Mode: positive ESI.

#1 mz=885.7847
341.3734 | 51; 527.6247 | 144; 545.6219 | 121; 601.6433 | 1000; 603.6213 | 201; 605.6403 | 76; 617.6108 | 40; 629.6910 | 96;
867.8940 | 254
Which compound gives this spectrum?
Best ion formula, uncertain: C57H105O6+. This ion alone may not settle the call. Some main peaks are unassigned, so the spectrum may be mixed. RT = 71.4 min

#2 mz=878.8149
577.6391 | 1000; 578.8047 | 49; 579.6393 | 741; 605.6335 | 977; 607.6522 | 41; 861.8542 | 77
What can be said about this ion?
Best ion formula, uncertain: C55H108NO6+. This scan alone may not settle the call. RT = 72.1 min

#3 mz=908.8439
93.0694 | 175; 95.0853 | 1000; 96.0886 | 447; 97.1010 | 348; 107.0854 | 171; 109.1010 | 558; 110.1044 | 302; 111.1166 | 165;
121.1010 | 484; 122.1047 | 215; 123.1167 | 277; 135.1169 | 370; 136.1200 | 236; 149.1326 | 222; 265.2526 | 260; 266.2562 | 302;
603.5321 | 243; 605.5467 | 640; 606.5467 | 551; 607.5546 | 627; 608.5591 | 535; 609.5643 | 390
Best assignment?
Small ions: 149.1326 C11H17+, 135.1169 C10H15+, 123.1167 C9H15+, 121.1010 C9H13+, 111.1166 C8H15+, 109.1010 C8H13+, 107.0854 C8H11+, 97.1010 C7H13+, 95.0853 C7H11+, 93.0694 C7H9+. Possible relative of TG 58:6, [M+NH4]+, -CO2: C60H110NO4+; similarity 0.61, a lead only. RT = 71.9 min

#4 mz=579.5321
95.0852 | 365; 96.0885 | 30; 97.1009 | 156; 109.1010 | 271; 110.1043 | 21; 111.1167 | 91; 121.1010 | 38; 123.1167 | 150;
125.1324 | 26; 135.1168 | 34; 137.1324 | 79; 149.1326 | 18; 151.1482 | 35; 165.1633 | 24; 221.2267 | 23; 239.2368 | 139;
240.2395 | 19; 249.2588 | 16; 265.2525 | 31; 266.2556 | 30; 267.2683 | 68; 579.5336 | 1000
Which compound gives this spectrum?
Best ion formula, uncertain: C37H71O4+. RT = 71.4 min.
Fragment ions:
  579.5336: C37H71O4+ precursor
  267.2683: C18H35O+
  265.2525: C18H33O+
  239.2368: C16H31O+
  221.2267: C16H29+
  165.1633: C12H21+
  151.1482: C11H19+
  149.1326: C11H17+
  137.1324: C10H17+
  135.1168: C10H15+
  125.1324: C9H17+
  123.1167: C9H15+
  121.1010: C9H13+
  111.1167: C8H15+
  109.1010: C8H13+
  97.1009: C7H13+
  95.0852: C7H11+

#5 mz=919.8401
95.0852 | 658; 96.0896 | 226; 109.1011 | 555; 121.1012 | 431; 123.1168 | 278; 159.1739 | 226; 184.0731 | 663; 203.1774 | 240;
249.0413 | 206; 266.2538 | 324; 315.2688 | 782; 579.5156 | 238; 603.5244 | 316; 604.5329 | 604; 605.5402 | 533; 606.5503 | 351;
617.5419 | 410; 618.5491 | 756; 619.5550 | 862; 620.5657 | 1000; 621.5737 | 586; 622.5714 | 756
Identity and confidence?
Small ions: 159.1739 C10H23O+, 123.1168 C9H15+, 121.1012 C9H13+, 109.1011 C8H13+, 95.0852 C7H11+. RT = 71.8 min

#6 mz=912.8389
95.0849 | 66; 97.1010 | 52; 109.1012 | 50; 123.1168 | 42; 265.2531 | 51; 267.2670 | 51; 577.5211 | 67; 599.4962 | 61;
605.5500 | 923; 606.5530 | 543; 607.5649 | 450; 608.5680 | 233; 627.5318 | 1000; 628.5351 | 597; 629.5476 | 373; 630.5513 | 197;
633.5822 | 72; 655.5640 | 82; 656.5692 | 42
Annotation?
Best ion formula, uncertain: C59H110NO5+. This scan alone may not settle the call. RT = 72.8 min.
Fragment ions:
  655.5640: C43H75O4+
  633.5822: C41H77O4+
  629.5476: C41H73O4+
  627.5318: C41H71O4+
  607.5649: C39H75O4+
  605.5500: C39H73O4+
  577.5211: C37H69O4+
  267.2670: C18H35O+
  265.2531: C18H33O+
  123.1168: C9H15+
  109.1012: C8H13+
  97.1010: C7H13+
  95.0849: C7H11+

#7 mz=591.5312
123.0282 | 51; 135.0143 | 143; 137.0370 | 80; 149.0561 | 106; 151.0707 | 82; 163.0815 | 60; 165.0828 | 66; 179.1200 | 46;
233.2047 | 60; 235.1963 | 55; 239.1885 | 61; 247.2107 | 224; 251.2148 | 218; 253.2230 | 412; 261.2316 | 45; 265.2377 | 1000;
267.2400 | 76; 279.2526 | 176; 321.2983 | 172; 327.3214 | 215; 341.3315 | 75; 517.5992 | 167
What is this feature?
The ion is C38H71O4+. This scan alone may not settle the call. Some main peaks are unassigned, so the spectrum may be mixed. RT = 71.6 min

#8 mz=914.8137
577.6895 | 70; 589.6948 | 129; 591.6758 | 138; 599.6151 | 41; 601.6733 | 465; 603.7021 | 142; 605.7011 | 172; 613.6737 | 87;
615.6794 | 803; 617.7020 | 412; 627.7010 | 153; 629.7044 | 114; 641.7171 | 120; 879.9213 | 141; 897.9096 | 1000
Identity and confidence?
Best ion formula, uncertain: C58H108NO6+. RT = 71.1 min

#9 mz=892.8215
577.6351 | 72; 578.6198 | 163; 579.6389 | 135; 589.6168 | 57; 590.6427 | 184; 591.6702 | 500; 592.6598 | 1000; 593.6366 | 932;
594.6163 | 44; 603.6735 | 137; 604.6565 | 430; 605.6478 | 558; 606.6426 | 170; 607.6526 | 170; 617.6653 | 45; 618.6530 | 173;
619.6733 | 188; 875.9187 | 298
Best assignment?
The ion is C56H108NO6+. The selected precursor is its M+2 isotope peak. RT = 71.6 min

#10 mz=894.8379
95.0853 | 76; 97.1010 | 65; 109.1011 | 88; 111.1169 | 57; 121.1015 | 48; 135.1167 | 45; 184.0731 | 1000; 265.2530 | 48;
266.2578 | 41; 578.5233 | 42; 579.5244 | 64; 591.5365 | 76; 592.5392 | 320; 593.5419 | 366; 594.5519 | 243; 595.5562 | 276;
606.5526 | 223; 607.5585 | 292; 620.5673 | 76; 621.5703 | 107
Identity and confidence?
Small ions: 111.1169 C8H15+, 109.1011 C8H13+, 97.1010 C7H13+, 95.0853 C7H11+. RT = 72.2 min

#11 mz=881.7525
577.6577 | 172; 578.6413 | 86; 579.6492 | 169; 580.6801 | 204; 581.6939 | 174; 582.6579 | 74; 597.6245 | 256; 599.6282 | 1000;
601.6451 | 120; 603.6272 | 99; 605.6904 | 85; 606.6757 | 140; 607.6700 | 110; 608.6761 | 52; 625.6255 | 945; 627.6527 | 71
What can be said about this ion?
The ion is C55H102NaO6+. This scan alone may not settle the call. RT = 71.3 min

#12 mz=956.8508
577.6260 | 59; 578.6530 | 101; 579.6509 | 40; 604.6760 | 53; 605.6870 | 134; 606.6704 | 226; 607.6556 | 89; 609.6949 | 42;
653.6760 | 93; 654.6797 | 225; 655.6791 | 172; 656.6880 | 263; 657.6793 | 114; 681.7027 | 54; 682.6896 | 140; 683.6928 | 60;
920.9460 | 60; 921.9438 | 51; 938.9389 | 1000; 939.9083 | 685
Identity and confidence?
Best ion formula, uncertain: C61H112NO6+. The selected precursor is its M+2 isotope peak. RT = 71.6 min

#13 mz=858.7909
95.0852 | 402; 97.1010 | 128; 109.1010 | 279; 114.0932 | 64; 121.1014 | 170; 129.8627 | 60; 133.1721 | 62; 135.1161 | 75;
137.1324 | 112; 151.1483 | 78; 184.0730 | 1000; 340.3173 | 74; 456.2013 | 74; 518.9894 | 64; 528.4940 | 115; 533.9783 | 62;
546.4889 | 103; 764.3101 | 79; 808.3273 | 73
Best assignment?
Small ions: 151.1483 C11H19+, 137.1324 C10H17+, 135.1161 C10H15+, 121.1014 C9H13+, 109.1010 C8H13+, 97.1010 C7H13+, 95.0852 C7H11+. RT = 71.7 min

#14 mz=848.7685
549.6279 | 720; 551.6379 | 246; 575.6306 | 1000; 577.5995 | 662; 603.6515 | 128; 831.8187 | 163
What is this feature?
Best ion formula, uncertain: C53H102NO6+. RT = 71.7 min

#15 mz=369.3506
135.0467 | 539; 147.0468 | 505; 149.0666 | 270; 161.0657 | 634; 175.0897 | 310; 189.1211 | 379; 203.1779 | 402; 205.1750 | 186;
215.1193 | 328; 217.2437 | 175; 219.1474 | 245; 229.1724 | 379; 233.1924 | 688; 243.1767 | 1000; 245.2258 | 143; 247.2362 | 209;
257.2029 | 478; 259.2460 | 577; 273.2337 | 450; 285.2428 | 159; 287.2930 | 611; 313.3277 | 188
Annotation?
The ion is C27H45+. This scan alone may not settle the call. Some main peaks are unassigned, so the spectrum may be mixed. RT = 71.7 min

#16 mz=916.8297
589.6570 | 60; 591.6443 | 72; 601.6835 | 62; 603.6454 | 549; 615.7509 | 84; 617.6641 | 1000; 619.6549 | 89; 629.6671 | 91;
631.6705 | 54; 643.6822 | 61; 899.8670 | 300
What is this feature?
Best ion formula, uncertain: C58H110NO6+. RT = 71.6 min

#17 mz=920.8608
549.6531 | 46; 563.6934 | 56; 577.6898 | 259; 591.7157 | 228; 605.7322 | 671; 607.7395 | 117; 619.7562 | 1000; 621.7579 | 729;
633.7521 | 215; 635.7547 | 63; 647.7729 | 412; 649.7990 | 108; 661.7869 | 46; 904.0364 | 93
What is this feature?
Best ion formula, uncertain: C58H114NO6+. RT = 72.9 min

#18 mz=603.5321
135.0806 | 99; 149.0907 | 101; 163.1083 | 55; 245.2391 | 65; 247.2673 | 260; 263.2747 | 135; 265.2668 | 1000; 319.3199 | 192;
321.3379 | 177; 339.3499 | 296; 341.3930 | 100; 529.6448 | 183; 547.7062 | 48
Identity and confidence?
The ion is C39H71O4+. This scan alone may not settle the call. Some main peaks are unassigned, so the spectrum may be mixed. RT = 71.3 min

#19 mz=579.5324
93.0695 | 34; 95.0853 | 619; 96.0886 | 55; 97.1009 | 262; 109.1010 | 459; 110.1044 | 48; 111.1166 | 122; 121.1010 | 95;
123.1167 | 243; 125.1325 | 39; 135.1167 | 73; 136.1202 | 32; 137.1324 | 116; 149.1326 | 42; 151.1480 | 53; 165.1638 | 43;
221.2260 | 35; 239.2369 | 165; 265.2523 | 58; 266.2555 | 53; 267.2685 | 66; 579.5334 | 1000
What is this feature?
Best ion formula, uncertain: C37H71O4+. RT = 72.9 min.
Fragment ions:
  579.5334: C37H71O4+ precursor
  267.2685: C18H35O+
  265.2523: C18H33O+
  239.2369: C16H31O+
  221.2260: C16H29+
  165.1638: C12H21+
  151.1480: C11H19+
  149.1326: C11H17+
  137.1324: C10H17+
  135.1167: C10H15+
  125.1325: C9H17+
  123.1167: C9H15+
  121.1010: C9H13+
  111.1166: C8H15+
  109.1010: C8H13+
  97.1009: C7H13+
  95.0853: C7H11+
  93.0695: C7H9+

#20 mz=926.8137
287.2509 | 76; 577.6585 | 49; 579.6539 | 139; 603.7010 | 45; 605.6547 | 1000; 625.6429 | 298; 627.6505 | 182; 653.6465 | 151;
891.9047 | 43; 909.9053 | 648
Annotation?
Best ion formula, uncertain: C59H108NO6+. RT = 71.2 min

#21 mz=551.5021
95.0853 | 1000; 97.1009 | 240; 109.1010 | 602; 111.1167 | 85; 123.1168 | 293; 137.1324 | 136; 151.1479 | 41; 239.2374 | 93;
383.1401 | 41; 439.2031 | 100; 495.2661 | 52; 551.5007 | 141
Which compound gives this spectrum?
The ion is C35H67O4+. Class: Glycerolipids. RT = 72.2 min.
Fragment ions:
  551.5007: C35H67O4+ precursor
  239.2374: C16H31O+
  151.1479: C11H19+
  137.1324: C10H17+
  123.1168: C9H15+
  111.1167: C8H15+
  109.1010: C8H13+
  97.1009: C7H13+
  95.0853: C7H11+

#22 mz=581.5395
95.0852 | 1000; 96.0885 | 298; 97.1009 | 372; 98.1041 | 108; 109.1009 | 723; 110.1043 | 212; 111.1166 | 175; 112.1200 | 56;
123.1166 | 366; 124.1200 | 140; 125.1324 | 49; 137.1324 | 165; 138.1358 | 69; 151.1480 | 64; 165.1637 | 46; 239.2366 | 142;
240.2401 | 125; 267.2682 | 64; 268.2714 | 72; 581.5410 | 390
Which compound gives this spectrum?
Best ion formula, uncertain: C37H71O4+. The selected precursor is its M+2 isotope peak. RT = 71.9 min

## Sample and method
Organism or sample type: Papio anubis
Instrument: LTQ Orbitrap Velos (Thermo Scientific)
Study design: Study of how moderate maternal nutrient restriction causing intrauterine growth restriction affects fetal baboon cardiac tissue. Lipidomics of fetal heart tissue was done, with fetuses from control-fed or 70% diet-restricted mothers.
Material: fetal cardiac tissue
Dataset: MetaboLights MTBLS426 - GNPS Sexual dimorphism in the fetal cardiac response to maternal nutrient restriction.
